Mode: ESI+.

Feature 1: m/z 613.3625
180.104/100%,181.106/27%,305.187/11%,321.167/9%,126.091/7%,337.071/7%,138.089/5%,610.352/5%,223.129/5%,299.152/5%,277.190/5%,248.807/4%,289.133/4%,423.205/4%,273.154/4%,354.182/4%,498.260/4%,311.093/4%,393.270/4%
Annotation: Best ion formula, uncertain: C33H49N4O7+. (p = 0.70). It comes off at 297 s.
Peaks:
126.091: C7H12NO+
180.104: C10H14NO2+
223.129: C8H19N2O5+
273.154: C11H21N4O4+
277.190: C16H25N2O2+
354.182: C20H24N3O3+
423.205: C23H27N4O4+

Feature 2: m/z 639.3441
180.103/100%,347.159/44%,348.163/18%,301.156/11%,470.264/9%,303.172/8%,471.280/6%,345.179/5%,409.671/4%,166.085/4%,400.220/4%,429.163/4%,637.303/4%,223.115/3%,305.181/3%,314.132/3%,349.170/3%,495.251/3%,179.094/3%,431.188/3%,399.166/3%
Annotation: Likely formula C34H46N4O8 ([M+H]+, ion C34H47N4O8+). (p = 0.74). It comes off at 299 s.
Peaks:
166.085: C9H12NO2+
180.103: C10H14NO2+

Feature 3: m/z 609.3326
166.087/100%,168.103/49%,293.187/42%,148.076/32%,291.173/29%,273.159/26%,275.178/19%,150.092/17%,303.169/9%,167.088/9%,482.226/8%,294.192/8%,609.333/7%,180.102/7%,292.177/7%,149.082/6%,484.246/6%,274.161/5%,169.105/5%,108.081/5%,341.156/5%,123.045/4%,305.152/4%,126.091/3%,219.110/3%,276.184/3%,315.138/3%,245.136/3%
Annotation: Likely formula C33H44N4O7 ([M+H]+, ion C33H45N4O7+). A better scan would help confirm this. (p = 0.78). It comes off at 302 s.
Peaks:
108.081: C7H10N+
148.076: C9H10NO+
150.092: C9H12NO+
166.087: C9H12NO2+
168.103: C9H14NO2+
180.102: C10H14NO2+
273.159: C16H21N2O2+
482.226: C26H32N3O6+
609.333: C33H45N4O7+ precursor

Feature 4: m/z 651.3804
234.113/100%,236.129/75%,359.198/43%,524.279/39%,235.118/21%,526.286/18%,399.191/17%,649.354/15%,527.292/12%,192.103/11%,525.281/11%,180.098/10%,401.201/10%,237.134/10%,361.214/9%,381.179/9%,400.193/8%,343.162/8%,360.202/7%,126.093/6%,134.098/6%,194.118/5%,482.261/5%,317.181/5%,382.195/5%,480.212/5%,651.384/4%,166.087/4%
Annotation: Best ion formula, uncertain: C36H51N4O7+. (p = 0.65). It comes off at 306 s.
Peaks:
134.098: C9H12N+
166.087: C9H12NO2+
180.098: C5H14N3O4+
192.103: C11H14NO2+
194.118: C11H16NO2+
234.113: C13H16NO3+
236.129: C13H18NO3+
317.181: C13H25N4O5+
382.195: C18H28N3O6+
480.212: C26H30N3O6+
482.261: C27H36N3O5+
526.286: C29H40N3O6+

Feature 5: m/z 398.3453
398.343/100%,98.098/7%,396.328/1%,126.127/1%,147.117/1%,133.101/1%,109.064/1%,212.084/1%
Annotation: Best ion formula, uncertain: C27H44NO+. A better scan would help confirm this. (p = 0.72). It comes off at 309 s.
Structure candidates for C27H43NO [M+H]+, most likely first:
Solanidine, CC1CCC2C(C)C3C(CC4C5CC=C6CC(O)CCC6(C)C5CCC43C)N2C1, p=25%
CC1CCC2C(C=O)C3CCC4C(CC5C4CCC4CCCCC45C)C3CN2C1, p=4%
CC1CCC2C(C)C3CCC4C(CC5C4CCC4CC(=O)CCC45C)C3CN2C1 (in silico), p=4%
something else, p=67%
Peaks:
98.098: C6H12N+
109.064: C7H9O+
126.127: C8H16N+
133.101: C10H13+
147.117: C11H15+
398.343: C27H44NO+ precursor

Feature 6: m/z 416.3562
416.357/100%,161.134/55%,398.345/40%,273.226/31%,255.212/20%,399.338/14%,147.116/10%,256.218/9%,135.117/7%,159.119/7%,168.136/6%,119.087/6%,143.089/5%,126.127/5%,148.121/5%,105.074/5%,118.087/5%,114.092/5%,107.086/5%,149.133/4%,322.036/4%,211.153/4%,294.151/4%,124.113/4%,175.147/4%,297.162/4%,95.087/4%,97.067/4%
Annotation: [M+H]+ of C27H45NO2, probably Tomatidine, CC1CCC2(NC1)OC1CC3C4CCC5CC(O)CCC5(C)C4CCC3(C)C1C2C. Class: Steroids and steroid derivatives. (p = 0.86). It comes off at 318 s.
Structure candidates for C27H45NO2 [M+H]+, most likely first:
Tomatidine, CC1CCC2(NC1)OC1CC3C4CCC5CC(O)CCC5(C)C4CCC3(C)C1C2C, p=86%
something else, p=14%
Peaks:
95.087: C7H11+
107.086: C8H11+
114.092: C6H12NO+
118.087: C5H12NO2+
119.087: C9H11+
124.113: C8H14N+
126.127: C8H16N+
135.117: C10H15+
147.116: C11H15+
149.133: C11H17+
161.134: C12H17+
175.147: C13H19+
255.212: C19H27+
398.345: C27H44NO+ loss of H2O
416.357: C27H46NO2+ precursor

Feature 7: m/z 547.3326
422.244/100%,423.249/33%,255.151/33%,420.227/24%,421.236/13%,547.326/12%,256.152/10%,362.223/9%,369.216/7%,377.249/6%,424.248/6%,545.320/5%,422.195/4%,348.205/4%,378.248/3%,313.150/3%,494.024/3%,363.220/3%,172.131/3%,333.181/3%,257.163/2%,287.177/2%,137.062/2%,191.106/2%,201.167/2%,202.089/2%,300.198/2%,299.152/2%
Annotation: Best ion formula, uncertain: C32H43N4O4+. (p = 0.70). It comes off at 319 s.
Peaks:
255.151: C16H19N2O+
362.223: C23H28N3O+
369.216: C22H29N2O3+
377.249: C26H33O2+
420.227: C25H30N3O3+
421.236: C27H33O4+

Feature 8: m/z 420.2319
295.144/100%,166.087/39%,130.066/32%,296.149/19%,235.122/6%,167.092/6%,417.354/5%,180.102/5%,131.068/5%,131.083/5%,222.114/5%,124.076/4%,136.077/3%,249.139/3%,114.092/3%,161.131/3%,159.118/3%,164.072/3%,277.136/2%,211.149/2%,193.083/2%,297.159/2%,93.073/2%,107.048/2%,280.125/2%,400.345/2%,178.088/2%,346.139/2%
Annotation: Best ion formula, uncertain: C25H30N3O3+. (p = 0.61). It comes off at 322 s.
Peaks:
124.076: C7H10NO+
130.066: C9H8N+
131.083: C5H11N2O2+
166.087: C9H12NO2+
180.102: C10H14NO2+
222.114: C12H16NO3+
235.122: C16H15N2+
295.144: C18H19N2O2+

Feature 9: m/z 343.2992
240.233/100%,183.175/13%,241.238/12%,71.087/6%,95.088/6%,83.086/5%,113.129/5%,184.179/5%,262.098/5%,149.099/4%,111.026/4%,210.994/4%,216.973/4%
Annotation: Best ion formula, uncertain: C19H39N2O3+. A better scan would help confirm this. (p = 0.86). It comes off at 325 s.
Peaks:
83.086: C6H11+
183.175: C12H23O+
240.233: C15H30NO+

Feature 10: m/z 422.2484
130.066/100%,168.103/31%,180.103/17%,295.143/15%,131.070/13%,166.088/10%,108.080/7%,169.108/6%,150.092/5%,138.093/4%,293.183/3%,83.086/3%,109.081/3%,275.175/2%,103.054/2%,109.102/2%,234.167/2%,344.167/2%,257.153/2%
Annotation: Likely formula C25H31N3O3 ([M+H]+, ion C25H32N3O3+). (p = 0.88). It comes off at 326 s.
Peaks:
108.080: C7H10N+
130.066: C9H8N+
150.092: C9H12NO+
168.103: C9H14NO2+
180.103: C10H14NO2+
295.143: C18H19N2O2+

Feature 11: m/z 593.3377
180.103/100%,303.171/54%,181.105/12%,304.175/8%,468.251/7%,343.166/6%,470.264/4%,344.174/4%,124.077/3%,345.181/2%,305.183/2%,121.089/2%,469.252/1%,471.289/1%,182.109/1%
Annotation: [M+H]+ of C33H44N4O6; best candidate, uncertain: Urobilinogen, CCC1=C(C)C(Cc2[nH]c(Cc3[nH]c(CC4NC(=O)C(C)=C4CC)c(C)c3CCC(=O)O)c(CCC(=O)O)c2C)NC1=O. A better scan would help confirm this. (p = 0.56). It comes off at 339 s.
Structure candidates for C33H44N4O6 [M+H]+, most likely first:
Urobilinogen, CCC1=C(C)C(Cc2[nH]c(Cc3[nH]c(CC4NC(=O)C(C)=C4CC)c(C)c3CCC(=O)O)c(CCC(=O)O)c2C)NC1=O, p=56%
CCC1=C(C)C(Cc2[nH]c(Cc3[nH]c(CC4NC(=O)C(CC)=C4C)c(C)c3CCC(=O)O)c(CCC(=O)O)c2C)NC1=O, p=5%
something else, p=39%
Peaks:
180.103: C10H14NO2+

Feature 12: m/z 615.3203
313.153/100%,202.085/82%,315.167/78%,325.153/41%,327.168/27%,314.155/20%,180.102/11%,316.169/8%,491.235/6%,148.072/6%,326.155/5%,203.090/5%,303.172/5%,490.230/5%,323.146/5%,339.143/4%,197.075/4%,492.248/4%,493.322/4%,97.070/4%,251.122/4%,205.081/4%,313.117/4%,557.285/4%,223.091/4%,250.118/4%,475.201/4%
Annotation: [M+Na]+ of C33H44N4O6; best candidate, uncertain: Urobilinogen, CCC1=C(C)C(Cc2[nH]c(Cc3[nH]c(CC4NC(=O)C(C)=C4CC)c(C)c3CCC(=O)O)c(CCC(=O)O)c2C)NC1=O. Class: Tetrapyrroles and derivatives. (p = 0.55). It comes off at 343 s.
Structure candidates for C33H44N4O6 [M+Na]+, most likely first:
Urobilinogen, CCC1=C(C)C(Cc2[nH]c(Cc3[nH]c(CC4NC(=O)C(C)=C4CC)c(C)c3CCC(=O)O)c(CCC(=O)O)c2C)NC1=O, p=55%
CCC1=C(C)C(Cc2[nH]c(Cc3[nH]c(CC4NC(=O)C(CC)=C4C)c(C)c3CCC(=O)O)c(CCC(=O)O)c2C)NC1=O, p=16%
something else, p=29%
Peaks:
180.102: C10H14NO2+
197.075: C5H13N2O6+

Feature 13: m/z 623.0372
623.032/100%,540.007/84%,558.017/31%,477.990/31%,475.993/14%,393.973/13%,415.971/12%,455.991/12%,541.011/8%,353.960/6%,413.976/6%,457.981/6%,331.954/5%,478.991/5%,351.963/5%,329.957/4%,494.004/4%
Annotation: Likely inorganic or metal-containing ion. A better scan would help confirm this. (p = 0.74). It comes off at 350 s.

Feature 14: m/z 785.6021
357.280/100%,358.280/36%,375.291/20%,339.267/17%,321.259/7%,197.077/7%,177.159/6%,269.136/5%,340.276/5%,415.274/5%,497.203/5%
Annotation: Best ion formula, uncertain: C48H81O8+. A better scan would help confirm this. (p = 0.69). It comes off at 354 s.
Structure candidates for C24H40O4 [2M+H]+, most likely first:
Deoxycholic acid, CC(CCC(=O)O)C1CCC2C3CCC4CC(O)CCC4(C)C3CC(O)C12C, p=30%
ChenoDeoxyCholic acid, CC(CCC(=O)O)C1CCC2C3C(O)CC4CC(O)CCC4(C)C3CCC12C, p=8%
Hyodeoxycholic acid, CC(CCC(=O)O)C1CCC2C3CC(O)C4CC(O)CCC4(C)C3CCC12C, p=3%
CC(CCC(=O)O)C1CCC2C3CCC4CC(O)CCC4(C)C3C(O)CC12C, p=3%
something else, p=56%
Peaks:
269.136: C14H21O5+
321.259: C24H33+
339.267: C24H35O+
357.280: C24H37O2+
375.291: C24H39O3+
415.274: C22H39O7+

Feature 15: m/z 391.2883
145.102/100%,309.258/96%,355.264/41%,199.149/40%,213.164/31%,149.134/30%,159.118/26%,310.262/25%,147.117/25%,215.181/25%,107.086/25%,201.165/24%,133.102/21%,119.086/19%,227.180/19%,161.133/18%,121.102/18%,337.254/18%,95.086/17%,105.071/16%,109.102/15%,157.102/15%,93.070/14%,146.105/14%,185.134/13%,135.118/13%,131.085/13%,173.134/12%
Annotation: [M+H]+ of C24H38O4; best candidate, uncertain: 12-Ketolithocholic acid, CC(CCC(=O)O)C1CCC2C3CCC4CC(O)CCC4(C)C3CC(=O)C12C. Class: Steroids and steroid derivatives. (p = 0.56). It comes off at 356 s.
Structure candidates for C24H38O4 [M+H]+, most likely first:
12-Ketolithocholic acid, CC(CCC(=O)O)C1CCC2C3CCC4CC(O)CCC4(C)C3CC(=O)C12C, p=56%
CC(CC(O)C(=O)O)C1CCC2C3CCC4CCCCC4(C)C3CC(=O)C12C, p=5%
7beta-Hydroxy-12-oxo-5beta-cholan-24-oic Acid, CC(CCC(=O)O)C1CCC2C3C(O)CC4CCCCC4(C)C3CC(=O)C12C, p=4%
something else, p=35%
Peaks:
93.070: C7H9+
95.086: C7H11+
105.071: C8H9+
107.086: C8H11+
109.102: C8H13+
119.086: C9H11+
121.102: C9H13+
131.085: C10H11+
133.102: C10H13+
135.118: C10H15+
145.102: C11H13+
147.117: C11H15+
149.134: C11H17+
157.102: C12H13+
159.118: C12H15+
161.133: C12H17+
173.134: C13H17+
185.134: C14H17+
199.149: C15H19+
201.165: C15H21+
213.164: C16H21+
215.181: C16H23+
227.180: C17H23+
309.258: C23H33+ loss of CH6O4
337.254: C24H33O+ loss of 3 H2O
355.264: C24H35O2+ loss of 2 H2O

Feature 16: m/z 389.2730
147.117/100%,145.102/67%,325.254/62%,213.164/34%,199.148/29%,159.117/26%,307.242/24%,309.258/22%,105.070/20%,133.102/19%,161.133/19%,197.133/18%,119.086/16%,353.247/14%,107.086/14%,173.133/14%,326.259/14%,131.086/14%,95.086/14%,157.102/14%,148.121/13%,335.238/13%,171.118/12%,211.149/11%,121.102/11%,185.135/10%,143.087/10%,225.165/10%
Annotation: [M+H]+ of C24H36O4; best candidate, uncertain: 3,12-Diketocholanic acid, CC(CCC(=O)O)C1CCC2C3CCC4CC(=O)CCC4(C)C3CC(=O)C12C. (p = 0.68). It comes off at 363 s.
Structure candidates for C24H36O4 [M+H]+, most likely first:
3,12-Diketocholanic acid, CC(CCC(=O)O)C1CCC2C3CCC4CC(=O)CCC4(C)C3CC(=O)C12C, p=68%
7,12-Dioxo-5beta-cholan-24-oic acid, CC(CCC(=O)O)C1CCC2C3C(=O)CC4CCCCC4(C)C3CC(=O)C12C, p=3%
something else, p=29%
Peaks:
95.086: C7H11+
105.070: C8H9+
107.086: C8H11+
119.086: C9H11+
121.102: C9H13+
131.086: C10H11+
133.102: C10H13+
143.087: C11H11+
145.102: C11H13+
147.117: C11H15+
157.102: C12H13+
159.117: C12H15+
161.133: C12H17+
171.118: C13H15+
173.133: C13H17+
197.133: C15H17+
199.148: C15H19+
211.149: C16H19+
213.164: C16H21+
225.165: C17H21+
307.242: C23H31+ loss of CH6O4
309.258: C23H33+ loss of CH4O4
325.254: C23H33O+ loss of CH2O2 + H2O
335.238: C24H31O+ loss of 3 H2O
353.247: C24H33O2+ loss of 2 H2O

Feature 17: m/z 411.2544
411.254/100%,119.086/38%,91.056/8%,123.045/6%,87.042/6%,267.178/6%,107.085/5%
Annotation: Best ion formula, uncertain: C24H36NaO4+. A better scan would help confirm this. (p = 0.77). It comes off at 364 s.
Peaks:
91.056: C7H7+
119.086: C9H11+
123.045: C7H7O2+
411.254: C24H36NaO4+ precursor

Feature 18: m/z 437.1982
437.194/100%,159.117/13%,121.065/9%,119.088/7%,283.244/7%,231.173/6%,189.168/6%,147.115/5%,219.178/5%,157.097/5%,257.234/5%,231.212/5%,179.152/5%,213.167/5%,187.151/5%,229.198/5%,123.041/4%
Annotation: Best ion formula, uncertain: C24H30NaO6+. A better scan would help confirm this. It comes off at 365 s.

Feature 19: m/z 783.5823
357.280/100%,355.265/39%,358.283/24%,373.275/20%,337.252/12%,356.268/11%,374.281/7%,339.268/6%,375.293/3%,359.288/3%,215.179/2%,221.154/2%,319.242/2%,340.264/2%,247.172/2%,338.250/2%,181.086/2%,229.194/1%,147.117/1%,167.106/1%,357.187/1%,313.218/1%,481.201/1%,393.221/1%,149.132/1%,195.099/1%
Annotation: Tentatively CC(CCC(=O)O)C1CCC2C3C(O)CC4CC(OC(=O)CCC(C)C5CCC6C7C(O)CC8CC(O)CCC8(C)C7CC(O)C56C)CCC4(C)C3CCC12C or a related isomer (C48H78O8, [M+H]+). (p = 0.52). It comes off at 379 s.
Structure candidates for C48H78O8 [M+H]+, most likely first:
CC(CCC(=O)O)C1CCC2C3C(O)CC4CC(OC(=O)CCC(C)C5CCC6C7C(O)CC8CC(O)CCC8(C)C7CC(O)C56C)CCC4(C)C3CCC12C, p=38%
CC(CCC(=O)OC1CCC2(C)C(C1)CC(O)C1C2CC(O)C2(C)C(C(C)CCC(=O)O)CCC12)C1CCC2C3CCC4CC(O)CCC4(C)C3CC(O)C12C, p=10%
CC(CCC(=O)OC1CCC2(C)C(C1)CC(O)C1C2CC(O)C2(C)C(C(C)CCC(=O)O)CCC12)C1CCC2C3C(O)CC4CC(O)CCC4(C)C3CCC12C, p=7%
something else, p=45%
Peaks:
337.252: C24H33O+
339.268: C24H35O+
355.265: C24H35O2+
357.280: C24H37O2+
373.275: C24H37O3+

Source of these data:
Sample origin: Homo sapiens
Acquired on: maXis
Material: feces
Clinical group: Crohn's disease
Title: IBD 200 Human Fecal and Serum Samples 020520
Keywords: human, fecal, IBD
Repository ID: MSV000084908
